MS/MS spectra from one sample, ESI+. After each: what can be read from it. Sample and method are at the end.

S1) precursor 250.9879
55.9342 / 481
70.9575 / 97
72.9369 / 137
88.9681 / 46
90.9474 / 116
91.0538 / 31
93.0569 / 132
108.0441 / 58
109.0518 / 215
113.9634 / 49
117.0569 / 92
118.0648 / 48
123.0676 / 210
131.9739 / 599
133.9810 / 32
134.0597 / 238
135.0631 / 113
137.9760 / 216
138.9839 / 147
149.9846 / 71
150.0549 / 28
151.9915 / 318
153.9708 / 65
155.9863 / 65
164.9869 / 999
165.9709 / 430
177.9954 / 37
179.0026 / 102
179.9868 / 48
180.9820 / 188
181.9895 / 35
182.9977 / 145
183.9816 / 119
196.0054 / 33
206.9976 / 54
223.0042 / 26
Probably not a sample metabolite as such: iron adduct ion, FeC9H9NO4+. Estimated probability 0.89. RT = 146 s

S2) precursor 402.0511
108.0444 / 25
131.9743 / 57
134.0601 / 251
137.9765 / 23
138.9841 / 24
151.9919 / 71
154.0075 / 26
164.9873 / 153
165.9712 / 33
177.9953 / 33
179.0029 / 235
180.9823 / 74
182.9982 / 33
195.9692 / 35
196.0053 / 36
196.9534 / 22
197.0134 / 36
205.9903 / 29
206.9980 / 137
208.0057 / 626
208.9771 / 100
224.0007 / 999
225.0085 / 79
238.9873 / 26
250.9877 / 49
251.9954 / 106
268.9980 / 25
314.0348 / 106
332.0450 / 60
Unknown. RT = 146 s

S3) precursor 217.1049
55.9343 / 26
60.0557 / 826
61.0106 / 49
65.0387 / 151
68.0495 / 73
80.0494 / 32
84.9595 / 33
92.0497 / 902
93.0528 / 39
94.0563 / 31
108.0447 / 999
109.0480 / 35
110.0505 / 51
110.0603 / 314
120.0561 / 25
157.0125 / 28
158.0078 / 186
Not annotated. RT = 75 s

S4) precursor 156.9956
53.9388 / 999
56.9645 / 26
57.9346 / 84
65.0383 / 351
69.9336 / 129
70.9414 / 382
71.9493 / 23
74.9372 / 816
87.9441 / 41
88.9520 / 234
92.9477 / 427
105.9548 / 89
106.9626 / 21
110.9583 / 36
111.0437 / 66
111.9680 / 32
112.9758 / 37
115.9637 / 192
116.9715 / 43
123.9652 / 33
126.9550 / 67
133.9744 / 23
Reads as inorganic or metal-containing ion. Estimated probability 0.80. RT = 98 s

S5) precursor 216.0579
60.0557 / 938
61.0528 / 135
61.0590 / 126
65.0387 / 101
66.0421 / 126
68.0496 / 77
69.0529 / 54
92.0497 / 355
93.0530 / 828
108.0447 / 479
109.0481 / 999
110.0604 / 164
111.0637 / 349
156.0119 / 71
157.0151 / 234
No annotation. RT = 75 s

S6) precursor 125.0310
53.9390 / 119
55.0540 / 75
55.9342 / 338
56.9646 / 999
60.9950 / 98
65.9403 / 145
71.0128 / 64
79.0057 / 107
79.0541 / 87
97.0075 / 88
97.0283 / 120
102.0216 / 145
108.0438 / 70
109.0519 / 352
Not annotated. RT = 147 s

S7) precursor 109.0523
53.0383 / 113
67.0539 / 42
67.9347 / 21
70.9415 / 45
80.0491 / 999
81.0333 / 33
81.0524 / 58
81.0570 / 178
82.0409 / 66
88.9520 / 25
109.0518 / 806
Losses from the precursor: CO to 81.0570. RT = 146 s

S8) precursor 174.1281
55.9342 / 723
56.9347 / 316
57.0697 / 126 = C4H9+ (C8H7N lost)
65.0386 / 84 = C5H5+ (C7H11N lost)
71.9291 / 81
72.9369 / 410
73.0282 / 109
73.9374 / 182
90.9474 / 262
91.0541 / 165 = C7H7+ (C5H9N lost)
91.9481 / 109
106.0649 / 244 = C7H8N+ (C5H8 lost)
107.9504 / 64
111.0439 / 70
115.0220 / 62
117.0568 / 117 = C8H7N+•
118.0649 / 583 = C8H8N+ (C4H8 lost)
122.0189 / 56
124.0997 / 56
128.9503 / 86
130.0647 / 100 = C9H8N+ (C3H8 lost)
131.0729 / 145 = C9H9N+•
132.0806 / 999 = C9H10N+ (C3H6 lost)
144.0806 / 328 = C10H10N+ (C2H6 lost)
145.0885 / 335 = C10H11N+•
146.0960 / 62 = C10H12N+ (C2H4 lost)
158.0960 / 105 = C11H12N+ (CH4 lost)
159.1042 / 256 = C11H13N+•
174.1278 / 262 = C12H16N+ precursor
C12H16N+; most likely C12H15N as [M+H]+. No structure assigned. Estimated probability 0.80. RT = 99 s.
Possible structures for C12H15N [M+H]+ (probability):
- 2,2,4-Trimethyl-1,2-dihydroquinoline, CC1=CC(C)(C)Nc2ccccc21: 45%
- 2,2,3-trimethyl-1H-quinoline, CC1=Cc2ccccc2NC1(C)C: 6%
- none of these: 49%

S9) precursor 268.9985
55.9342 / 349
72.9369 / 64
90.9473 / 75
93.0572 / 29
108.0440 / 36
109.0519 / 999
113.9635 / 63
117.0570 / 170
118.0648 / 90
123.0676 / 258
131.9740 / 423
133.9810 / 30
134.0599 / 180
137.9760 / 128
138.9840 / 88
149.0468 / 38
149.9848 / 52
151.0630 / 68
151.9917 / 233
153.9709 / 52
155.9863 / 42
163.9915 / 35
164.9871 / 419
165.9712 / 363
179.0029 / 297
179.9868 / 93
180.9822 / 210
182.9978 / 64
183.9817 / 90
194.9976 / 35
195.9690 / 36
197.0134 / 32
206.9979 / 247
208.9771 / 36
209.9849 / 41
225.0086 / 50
Probably not a sample metabolite as such: iron adduct ion, FeC9H11NO5+. Estimated probability 0.87. RT = 146 s

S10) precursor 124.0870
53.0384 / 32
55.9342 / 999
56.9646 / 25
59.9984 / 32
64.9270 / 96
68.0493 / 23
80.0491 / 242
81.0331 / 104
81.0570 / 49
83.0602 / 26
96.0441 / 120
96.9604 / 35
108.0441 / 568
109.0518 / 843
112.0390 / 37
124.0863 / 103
Best ion formula, uncertain: C6H10N3+. The call may need more than this one scan. Much of the strong signal is not assigned to this ion. RT = 145 s

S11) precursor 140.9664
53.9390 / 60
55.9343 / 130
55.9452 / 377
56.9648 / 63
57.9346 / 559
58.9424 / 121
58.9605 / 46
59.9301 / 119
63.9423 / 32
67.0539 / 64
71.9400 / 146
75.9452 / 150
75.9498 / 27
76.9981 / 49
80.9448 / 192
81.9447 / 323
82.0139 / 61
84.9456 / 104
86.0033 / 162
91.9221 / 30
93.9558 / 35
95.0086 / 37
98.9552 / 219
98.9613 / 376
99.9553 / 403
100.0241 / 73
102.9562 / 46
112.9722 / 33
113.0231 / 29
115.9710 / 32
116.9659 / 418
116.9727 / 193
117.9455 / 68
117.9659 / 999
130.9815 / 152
Reads as inorganic or metal-containing ion. Estimated probability 0.80. RT = 104 s

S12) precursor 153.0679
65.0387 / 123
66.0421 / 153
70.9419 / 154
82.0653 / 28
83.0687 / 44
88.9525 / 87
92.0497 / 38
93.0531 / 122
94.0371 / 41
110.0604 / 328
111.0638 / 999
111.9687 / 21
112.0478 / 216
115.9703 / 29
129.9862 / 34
Unassigned. RT = 148 s

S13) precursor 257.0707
60.0554 / 233
60.0589 / 55
65.0382 / 308 = C5H5+ (C4H8N4O3S lost)
69.0087 / 37
84.9592 / 79
92.0495 / 45 = C6H6N+ (C3H7N3O3S lost)
93.0333 / 116 = C6H5O+ (C3H8N4O2S lost)
108.0441 / 407 = C6H6NO+ (C3H7N3O2S lost)
134.0597 / 999 = C8H8NO+ (CH5N3O2S lost)
150.9926 / 39
162.0665 / 53 = C8H8N3O+ (CH5NO2S lost)
198.0220 / 154 = C8H8NO3S+ (CH5N3 lost)
203.8830 / 56
[M+H]+ of C9H12N4O3S; best candidate, uncertain: N-[4-(diaminomethylideneamino)sulfonylphenyl]acetamide, CC(=O)Nc1ccc(S(=O)(=O)N=C(N)N)cc1. Likely class: Benzene and substituted derivatives. Estimated probability 0.56. RT = 136 s.
Possible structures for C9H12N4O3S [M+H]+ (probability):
- N-[4-(diaminomethylideneamino)sulfonylphenyl]acetamide, CC(=O)Nc1ccc(S(=O)(=O)N=C(N)N)cc1: 56%
- none of these: 44%

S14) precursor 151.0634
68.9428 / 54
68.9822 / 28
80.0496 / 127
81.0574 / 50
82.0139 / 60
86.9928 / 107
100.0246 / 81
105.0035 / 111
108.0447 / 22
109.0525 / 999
Losses from the precursor: C2H2O to 109.0525. RT = 147 s

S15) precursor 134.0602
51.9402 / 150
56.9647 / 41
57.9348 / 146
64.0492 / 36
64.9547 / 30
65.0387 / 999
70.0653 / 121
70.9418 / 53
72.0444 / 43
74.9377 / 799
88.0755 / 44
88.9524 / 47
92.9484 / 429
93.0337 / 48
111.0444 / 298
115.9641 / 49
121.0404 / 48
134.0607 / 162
[M+H-H2O]+ of C8H9NO2; a weak lead is Acetaminophen, CC(=O)Nc1ccc(O)cc1 or something close to it. Much of the strong signal is not assigned to this ion. RT = 147 s

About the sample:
Method: Orbitrap ID-X, LC-MS/MS
Run type: standard
Dataset: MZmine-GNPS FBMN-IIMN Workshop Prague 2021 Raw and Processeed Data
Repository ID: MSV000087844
